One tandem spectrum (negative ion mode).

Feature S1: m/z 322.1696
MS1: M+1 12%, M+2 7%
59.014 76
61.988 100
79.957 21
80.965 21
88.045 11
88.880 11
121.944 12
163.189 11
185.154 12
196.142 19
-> Ranked ion formulas (unconfirmed): C14H28NO5S- 0.82. Under C14H28NO5S-: fragment formulas: 185.154 C11H21O2-, 80.965 HO3S-, 59.014 C2H3O2-. Retention time: 42 s. CE 77.

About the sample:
Sample origin: Mus musculus
Mass spectrometer: Thermo orbitrap exploris 240
Genotype: control (empty vector)
Material: differentiated brown adipocytes
Time: 24 h
Treatment: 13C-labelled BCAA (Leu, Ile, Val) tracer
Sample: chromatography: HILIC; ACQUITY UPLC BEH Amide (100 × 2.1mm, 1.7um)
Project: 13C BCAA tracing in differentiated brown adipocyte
